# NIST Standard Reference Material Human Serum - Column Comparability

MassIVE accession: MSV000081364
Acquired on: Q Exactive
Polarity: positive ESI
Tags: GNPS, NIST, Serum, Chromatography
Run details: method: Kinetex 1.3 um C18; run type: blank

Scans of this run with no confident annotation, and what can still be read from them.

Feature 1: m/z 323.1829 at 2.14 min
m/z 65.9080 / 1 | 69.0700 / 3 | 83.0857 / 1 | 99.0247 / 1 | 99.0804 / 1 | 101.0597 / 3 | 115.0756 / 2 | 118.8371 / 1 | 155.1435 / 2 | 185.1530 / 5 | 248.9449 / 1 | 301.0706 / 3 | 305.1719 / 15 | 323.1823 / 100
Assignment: Losses from the precursor: H2O to 305.1719. Small ions: 155.1435 C10H19O+, 115.0756 C6H11O2+, 101.0597 C5H9O2+, 99.0804 C6H11O+, 83.0857 C6H11+, 69.0700 C5H9+. Ranked ion formulas (unconfirmed): C16H28NaO5+ (70% of fragment height).

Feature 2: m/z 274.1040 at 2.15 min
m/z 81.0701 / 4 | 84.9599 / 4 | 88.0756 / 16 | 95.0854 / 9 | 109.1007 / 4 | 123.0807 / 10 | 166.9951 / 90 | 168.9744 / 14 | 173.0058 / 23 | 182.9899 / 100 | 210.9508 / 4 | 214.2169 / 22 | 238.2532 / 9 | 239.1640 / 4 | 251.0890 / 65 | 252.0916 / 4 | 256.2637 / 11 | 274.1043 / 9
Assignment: Small ions: 123.0807 C8H11O+, 95.0854 C7H11+, 88.0756 C4H10NO+.

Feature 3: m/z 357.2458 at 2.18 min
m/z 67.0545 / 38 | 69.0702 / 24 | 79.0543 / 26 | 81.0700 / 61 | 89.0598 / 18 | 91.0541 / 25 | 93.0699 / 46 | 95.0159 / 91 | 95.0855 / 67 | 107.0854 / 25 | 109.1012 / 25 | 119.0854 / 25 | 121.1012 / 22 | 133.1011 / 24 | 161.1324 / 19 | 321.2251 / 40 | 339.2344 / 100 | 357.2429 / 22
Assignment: Losses from the precursor: H2O to 339.2344, 2 H2O to 321.2251. Ranked ion formulas (unconfirmed): C20H37O3S+ (100% of fragment height). If C20H37O3S+: fragments: 339.2344 C20H35O2S+, 321.2251 C20H33OS+, 161.1324 C12H17+, 133.1011 C10H13+, 121.1012 C9H13+, 119.0854 C9H11+, 109.1012 C8H13+, 107.0854 C8H11+, 95.0855 C7H11+, 95.0159 C2H7O2S+, 93.0699 C7H9+, 91.0541 C7H7+, 81.0700 C6H9+, 79.0543 C6H7+, 69.0702 C5H9+, 67.0545 C5H7+.

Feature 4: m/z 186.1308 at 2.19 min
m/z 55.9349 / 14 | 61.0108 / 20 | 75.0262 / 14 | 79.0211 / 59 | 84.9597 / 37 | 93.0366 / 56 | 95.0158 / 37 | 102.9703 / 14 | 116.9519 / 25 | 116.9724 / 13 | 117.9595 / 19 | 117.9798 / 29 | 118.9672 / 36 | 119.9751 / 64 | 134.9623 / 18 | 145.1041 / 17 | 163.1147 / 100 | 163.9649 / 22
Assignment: No annotation.

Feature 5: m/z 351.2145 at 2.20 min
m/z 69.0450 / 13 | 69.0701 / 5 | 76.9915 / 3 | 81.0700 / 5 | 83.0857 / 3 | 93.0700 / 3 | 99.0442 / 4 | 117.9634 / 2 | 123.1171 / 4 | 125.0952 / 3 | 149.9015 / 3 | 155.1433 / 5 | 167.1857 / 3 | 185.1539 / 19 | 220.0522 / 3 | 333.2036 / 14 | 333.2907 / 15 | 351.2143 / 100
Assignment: Losses from the precursor: H2O to 333.2036. Small ions: 155.1433 C10H19O+, 123.1171 C9H15+, 99.0442 C5H7O2+, 93.0700 C7H9+, 83.0857 C6H11+, 81.0700 C6H9+, 69.0701 C5H9+, 69.0450 C3H5N2+.

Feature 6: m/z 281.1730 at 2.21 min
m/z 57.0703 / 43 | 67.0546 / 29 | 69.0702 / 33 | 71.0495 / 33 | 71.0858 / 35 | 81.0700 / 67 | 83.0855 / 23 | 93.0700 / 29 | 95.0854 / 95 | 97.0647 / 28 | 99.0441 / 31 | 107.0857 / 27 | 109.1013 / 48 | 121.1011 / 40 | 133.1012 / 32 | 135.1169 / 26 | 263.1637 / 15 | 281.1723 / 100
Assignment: Ion C14H26NaO4+, likely [M+Na]+ of C14H26O4; structure open. (p = 0.73).
Structure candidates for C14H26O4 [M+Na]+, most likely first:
  Tetradecanedioic acid, O=C(O)CCCCCCCCCCCCC(=O)O (17%)
  other (83%)
Peak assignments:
  281.1723 C14H26NaO4+ precursor
  135.1169 C10H15+
  133.1012 C10H13+
  121.1011 C9H13+
  109.1013 C8H13+
  107.0857 C8H11+
  99.0441 C5H7O2+
  97.0647 C6H9O+
  95.0854 C7H11+
  93.0700 C7H9+
  83.0855 C6H11+
  81.0700 C6H9+
  71.0858 C5H11+
  71.0495 C4H7O+
  69.0702 C5H9+
  67.0546 C5H7+
  57.0703 C4H9+

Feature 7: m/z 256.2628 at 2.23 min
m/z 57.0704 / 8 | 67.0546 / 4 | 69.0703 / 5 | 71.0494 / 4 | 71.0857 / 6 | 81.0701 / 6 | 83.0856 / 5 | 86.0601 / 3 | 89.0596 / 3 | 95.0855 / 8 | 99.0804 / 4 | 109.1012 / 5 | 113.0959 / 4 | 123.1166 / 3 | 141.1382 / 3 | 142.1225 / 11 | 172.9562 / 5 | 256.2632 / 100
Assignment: Tentative composition C16H34NO+. This scan alone may not settle the call. (p = 0.87).
Peak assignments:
  256.2632 C16H34NO+ precursor
  142.1225 C8H16NO+
  123.1166 C9H15+
  113.0959 C7H13O+
  109.1012 C8H13+
  99.0804 C6H11O+
  95.0855 C7H11+
  86.0601 C4H8NO+
  83.0856 C6H11+
  81.0701 C6H9+
  71.0857 C5H11+
  71.0494 C4H7O+
  69.0703 C5H9+
  67.0546 C5H7+
  57.0704 C4H9+

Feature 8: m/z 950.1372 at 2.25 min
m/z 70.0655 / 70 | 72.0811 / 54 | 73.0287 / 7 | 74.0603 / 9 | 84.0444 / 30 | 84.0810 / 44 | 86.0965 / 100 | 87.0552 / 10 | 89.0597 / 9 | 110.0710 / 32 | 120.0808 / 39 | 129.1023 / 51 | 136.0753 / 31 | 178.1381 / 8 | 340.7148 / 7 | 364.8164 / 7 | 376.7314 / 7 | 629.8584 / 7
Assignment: Small ions: 136.0753 C8H10NO+, 129.1023 C6H13N2O+, 120.0808 C8H10N+, 110.0710 C5H8N3+, 89.0597 C4H9O2+, 87.0552 C3H7N2O+, 86.0965 C5H12N+, 84.0810 C5H10N+, 84.0444 C4H6NO+, 74.0603 C3H8NO+, 73.0287 C3H5O2+, 72.0811 C4H10N+, 70.0655 C4H8N+.

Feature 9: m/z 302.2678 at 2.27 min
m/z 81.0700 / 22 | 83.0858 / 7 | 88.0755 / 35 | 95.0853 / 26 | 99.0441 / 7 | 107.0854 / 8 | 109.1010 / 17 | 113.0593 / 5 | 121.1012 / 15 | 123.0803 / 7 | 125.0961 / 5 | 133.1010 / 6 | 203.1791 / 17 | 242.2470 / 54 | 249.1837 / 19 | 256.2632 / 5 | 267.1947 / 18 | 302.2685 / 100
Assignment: Losses from the precursor: C2H4O2 to 242.2470. Ranked ion formulas (unconfirmed): C17H36NO3+ (85% of fragment height). The first would be C17H35NO3 as [M+H]+. If C17H36NO3+: fragment formulas: 256.2632 C16H34NO+, 242.2470 C15H32NO+, 203.1791 C15H23+, 133.1010 C10H13+, 125.0961 C8H13O+, 123.0803 C8H11O+, 121.1012 C9H13+, 113.0593 C6H9O2+, 109.1010 C8H13+, 107.0854 C8H11+, 99.0441 C5H7O2+, 95.0853 C7H11+, 88.0755 C4H10NO+, 83.0858 C6H11+, 81.0700 C6H9+.

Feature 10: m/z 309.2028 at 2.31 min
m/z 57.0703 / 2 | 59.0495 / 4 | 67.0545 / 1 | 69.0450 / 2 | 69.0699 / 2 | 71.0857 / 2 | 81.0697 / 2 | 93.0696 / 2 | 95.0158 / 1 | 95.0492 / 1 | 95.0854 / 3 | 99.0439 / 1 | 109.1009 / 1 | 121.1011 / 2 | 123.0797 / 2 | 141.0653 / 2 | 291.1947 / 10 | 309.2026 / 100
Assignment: Tentative composition C16H30NaO4+. The call may need more than this one scan. (p = 0.67).
Peak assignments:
  309.2026 C16H30NaO4+ precursor
  123.0797 C8H11O+
  121.1011 C9H13+
  109.1009 C8H13+
  99.0439 C5H7O2+
  95.0854 C7H11+
  95.0492 C6H7O+
  93.0696 C7H9+
  81.0697 C6H9+
  71.0857 C5H11+
  69.0699 C5H9+
  67.0545 C5H7+
  59.0495 C3H7O+
  57.0703 C4H9+

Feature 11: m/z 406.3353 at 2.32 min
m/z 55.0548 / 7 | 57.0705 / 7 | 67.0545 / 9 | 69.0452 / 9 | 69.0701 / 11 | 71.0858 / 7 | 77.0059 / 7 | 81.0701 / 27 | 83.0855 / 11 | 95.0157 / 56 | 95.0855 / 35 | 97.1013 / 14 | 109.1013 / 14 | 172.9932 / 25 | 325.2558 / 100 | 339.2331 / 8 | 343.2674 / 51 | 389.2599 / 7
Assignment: Tentative composition C22H48NO3S+. (p = 0.53).
Peak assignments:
  343.2674 C20H39O2S+ (loss of C2H9NO)
  325.2558 C20H37OS+ (loss of C2H11NO2)
  109.1013 C8H13+
  97.1013 C7H13+
  95.0855 C7H11+
  95.0157 C2H7O2S+
  83.0855 C6H11+
  81.0701 C6H9+
  77.0059 C2H5OS+
  71.0858 C5H11+
  69.0701 C5H9+
  67.0545 C5H7+
  57.0705 C4H9+
  55.0548 C4H7+

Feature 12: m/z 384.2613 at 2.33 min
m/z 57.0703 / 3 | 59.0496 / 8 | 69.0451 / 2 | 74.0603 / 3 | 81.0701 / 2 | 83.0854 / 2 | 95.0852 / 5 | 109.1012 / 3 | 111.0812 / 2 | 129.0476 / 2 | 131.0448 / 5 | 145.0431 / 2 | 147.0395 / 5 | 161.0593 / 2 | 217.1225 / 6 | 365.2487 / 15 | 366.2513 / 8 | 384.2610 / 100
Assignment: Losses from the precursor: H2O to 366.2513. Small ions: 109.1012 C8H13+, 95.0852 C7H11+, 83.0854 C6H11+, 81.0701 C6H9+, 74.0603 C3H8NO+, 69.0451 C3H5N2+, 59.0496 C3H7O+, 57.0703 C4H9+.

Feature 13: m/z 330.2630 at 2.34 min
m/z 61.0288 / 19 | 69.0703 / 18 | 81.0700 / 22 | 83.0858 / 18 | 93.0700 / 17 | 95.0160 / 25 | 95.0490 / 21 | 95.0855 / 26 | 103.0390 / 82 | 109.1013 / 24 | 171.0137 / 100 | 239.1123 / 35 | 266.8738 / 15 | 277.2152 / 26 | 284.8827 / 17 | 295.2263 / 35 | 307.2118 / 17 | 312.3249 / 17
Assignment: Ion C18H36NO4+, likely [M+NH4]+ of C18H32O4; structure open. (p = 0.97).
Peak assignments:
  295.2263 C18H31O3+ (loss of H2O + NH3)
  277.2152 C18H29O2+ (loss of 2 H2O + NH3)
  109.1013 C8H13+
  103.0390 C4H7O3+
  95.0855 C7H11+
  95.0490 C6H7O+
  93.0700 C7H9+
  83.0858 C6H11+
  81.0700 C6H9+
  69.0703 C5H9+
  61.0288 C2H5O2+

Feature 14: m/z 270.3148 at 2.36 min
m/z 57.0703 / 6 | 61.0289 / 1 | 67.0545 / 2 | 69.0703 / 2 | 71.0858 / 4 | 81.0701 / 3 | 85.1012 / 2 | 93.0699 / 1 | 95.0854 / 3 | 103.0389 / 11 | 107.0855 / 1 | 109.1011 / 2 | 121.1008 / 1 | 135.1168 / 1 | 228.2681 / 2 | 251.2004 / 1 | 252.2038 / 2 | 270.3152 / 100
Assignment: Tentative composition C18H40N+.

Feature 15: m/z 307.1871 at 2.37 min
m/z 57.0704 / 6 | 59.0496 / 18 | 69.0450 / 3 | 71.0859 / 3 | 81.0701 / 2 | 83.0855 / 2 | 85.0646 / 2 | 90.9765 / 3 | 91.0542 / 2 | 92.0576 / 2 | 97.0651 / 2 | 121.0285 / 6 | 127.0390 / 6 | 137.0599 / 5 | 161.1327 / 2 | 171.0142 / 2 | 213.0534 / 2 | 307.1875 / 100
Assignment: Small ions: 127.0390 C6H7O3+, 97.0651 C6H9O+, 91.0542 C7H7+, 85.0646 C5H9O+, 83.0855 C6H11+, 81.0701 C6H9+, 71.0859 C5H11+, 69.0450 C3H5N2+, 59.0496 C3H7O+, 57.0704 C4H9+.
